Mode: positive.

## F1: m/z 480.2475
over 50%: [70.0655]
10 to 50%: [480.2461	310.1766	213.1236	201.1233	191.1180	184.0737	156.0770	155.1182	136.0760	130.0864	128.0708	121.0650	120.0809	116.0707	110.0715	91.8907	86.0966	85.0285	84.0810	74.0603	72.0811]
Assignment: Likely formula C25H35N3O5 ([M+Na]+, ion C25H35N3NaO5+). Class: Phenols. Another ion of the same compound would help confirm this. RT 143 s.
Peak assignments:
- m/z 70.0655 C4H8N+
- m/z 72.0811 C4H10N+
- m/z 74.0603 C3H8NO+
- m/z 84.0810 C5H10N+
- m/z 85.0285 C4H5O2+
- m/z 86.0966 C5H12N+
- m/z 110.0715 C5H8N3+
- m/z 116.0707 C5H10NO2+
- m/z 120.0809 C8H10N+
- m/z 121.0650 C8H9O+
- m/z 128.0708 C6H10NO2+
- m/z 130.0864 C6H12NO2+
- m/z 136.0760 C8H10NO+
- m/z 155.1182 C8H15N2O+
- m/z 156.0770 C6H10N3O2+
- m/z 184.0737 C10H11NNaO+
- m/z 191.1180 C11H15N2O+
- m/z 201.1233 C9H17N2O3+
- m/z 213.1236 C10H17N2O3+
- m/z 310.1766 C15H24N3O4+
- m/z 480.2461 C25H35N3NaO5+ (precursor)

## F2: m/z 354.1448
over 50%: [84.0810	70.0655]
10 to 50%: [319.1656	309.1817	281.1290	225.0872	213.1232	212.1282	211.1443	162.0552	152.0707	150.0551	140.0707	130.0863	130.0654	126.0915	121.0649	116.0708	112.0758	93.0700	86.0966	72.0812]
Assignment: Likely formula C19H19N3O4 ([M+H]+, ion C19H20N3O4+). This scan alone may not settle the call. RT 144 s.
Peak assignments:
- m/z 70.0655 C4H8N+
- m/z 72.0812 C4H10N+
- m/z 84.0810 C5H10N+
- m/z 86.0966 C5H12N+
- m/z 93.0700 C7H9+
- m/z 112.0758 C6H10NO+
- m/z 116.0708 C5H10NO2+
- m/z 121.0649 C8H9O+
- m/z 126.0915 C7H12NO+
- m/z 130.0654 C9H8N+
- m/z 130.0863 C6H12NO2+
- m/z 140.0707 C7H10NO2+
- m/z 150.0551 C8H8NO2+
- m/z 152.0707 C8H10NO2+
- m/z 162.0552 C9H8NO2+
- m/z 225.0872 C10H13N2O4+
- m/z 281.1290 C17H17N2O2+ (loss of C2H3NO2)
Ranked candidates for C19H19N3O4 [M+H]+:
- Cc1ncc(CO)c(C2NC(C(=O)O)Cc3c2[nH]c2ccccc32)c1O 0.33
- Cc1ncc(CO)c(C=NC(Cc2c[nH]c3ccccc23)C(=O)O)c1O 0.07
- not listed 0.60

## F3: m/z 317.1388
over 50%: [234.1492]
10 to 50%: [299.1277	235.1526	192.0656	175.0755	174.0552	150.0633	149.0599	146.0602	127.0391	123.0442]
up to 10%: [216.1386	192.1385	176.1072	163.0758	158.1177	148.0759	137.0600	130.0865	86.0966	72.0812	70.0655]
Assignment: Ion formula C18H21O5+; adduct and structure open. This scan alone may not settle the call. Much of the strong signal is not assigned to this ion. RT 142 s.

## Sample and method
Organism or sample type: Mus musculus
Mass spectrometer: Q Exactive
Method: C18 positive mode DDA Q Exactive
Material: feces
Title: Maternal Infant Mouse Antibiotics
